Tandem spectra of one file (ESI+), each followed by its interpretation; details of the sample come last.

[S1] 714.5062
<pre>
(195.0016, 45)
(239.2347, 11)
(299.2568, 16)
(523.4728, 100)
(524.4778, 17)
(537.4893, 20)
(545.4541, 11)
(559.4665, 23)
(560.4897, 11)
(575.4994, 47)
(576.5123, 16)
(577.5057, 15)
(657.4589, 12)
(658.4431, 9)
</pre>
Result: The ion is C39H73NO8P+. This scan alone may not settle the call. RT 9.0 min.

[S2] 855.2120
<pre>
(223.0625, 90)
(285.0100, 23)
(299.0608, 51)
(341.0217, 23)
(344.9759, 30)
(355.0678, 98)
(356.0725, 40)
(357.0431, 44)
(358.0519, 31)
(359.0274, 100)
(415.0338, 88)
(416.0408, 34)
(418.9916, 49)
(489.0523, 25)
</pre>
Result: Ion formula probably C42H40NaO18+. This scan alone may not settle the call. RT 9.1 min.
Peak assignments: 489.0523 = C18H17O16+; 357.0431 = C12H14NaO11+; 299.0608 = C9H15O11+; 285.0100 = C7H9O12+

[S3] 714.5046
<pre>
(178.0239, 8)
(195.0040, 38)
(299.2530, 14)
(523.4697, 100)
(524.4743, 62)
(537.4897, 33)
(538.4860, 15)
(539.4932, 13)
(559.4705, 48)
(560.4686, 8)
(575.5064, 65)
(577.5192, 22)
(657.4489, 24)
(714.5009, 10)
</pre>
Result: Likely the lipid PE 34:3 (C39H72NO8P, [M+H]+). This scan alone may not settle the call. RT 9.1 min.
Peak assignments: 714.5009 = precursor; 657.4489 = C36H66O8P+ loss of C3H7N; 577.5192 = C37H69O4+; 560.4686 = C35H62NO4+; 559.4705 = C36H63O4+; 523.4697 = C33H63O4+

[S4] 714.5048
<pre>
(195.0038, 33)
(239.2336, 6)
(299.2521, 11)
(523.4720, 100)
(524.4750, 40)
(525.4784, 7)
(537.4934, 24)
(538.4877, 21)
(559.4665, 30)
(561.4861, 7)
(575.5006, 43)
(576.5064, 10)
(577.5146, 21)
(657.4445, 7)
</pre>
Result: The ion is C39H73NO8P+. This scan alone may not settle the call. RT 9.2 min.

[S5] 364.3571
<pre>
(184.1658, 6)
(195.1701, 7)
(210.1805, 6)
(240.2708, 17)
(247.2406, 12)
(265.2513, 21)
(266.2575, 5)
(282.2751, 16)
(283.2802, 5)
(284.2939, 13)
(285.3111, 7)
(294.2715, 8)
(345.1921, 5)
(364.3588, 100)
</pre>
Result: Ion formula probably C24H46NO+. RT 9.2 min.

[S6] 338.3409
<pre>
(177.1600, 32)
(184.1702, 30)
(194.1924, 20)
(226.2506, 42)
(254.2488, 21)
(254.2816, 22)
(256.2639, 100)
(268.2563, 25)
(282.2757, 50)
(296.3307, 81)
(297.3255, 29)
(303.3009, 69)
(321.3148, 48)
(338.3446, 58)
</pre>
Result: Losses from the precursor: NH3 to 321.3148, C2H2O to 296.3307. RT 9.2 min.

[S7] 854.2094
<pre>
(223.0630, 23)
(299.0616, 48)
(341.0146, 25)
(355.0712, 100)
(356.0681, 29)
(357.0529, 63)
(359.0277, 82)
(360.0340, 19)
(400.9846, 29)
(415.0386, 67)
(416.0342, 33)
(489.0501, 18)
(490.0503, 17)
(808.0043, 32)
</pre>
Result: Reads as siloxane background ion. RT 9.3 min.

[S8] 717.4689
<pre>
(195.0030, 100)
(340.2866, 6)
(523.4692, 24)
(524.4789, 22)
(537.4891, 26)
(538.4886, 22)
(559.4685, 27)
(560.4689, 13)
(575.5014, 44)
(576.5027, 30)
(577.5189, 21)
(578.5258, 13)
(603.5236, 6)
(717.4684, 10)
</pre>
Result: Ion formula probably C38H70O10P+. RT 9.3 min.
Peak assignments: 717.4684 = precursor; 577.5189 = C37H69O4+; 575.5014 = C37H67O4+; 537.4891 = C34H65O4+; 523.4692 = C33H63O4+

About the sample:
Instrument: maXis
Method: C18 reversed phase, ESI, maXis Q-TOF
Run type: blank
Dataset: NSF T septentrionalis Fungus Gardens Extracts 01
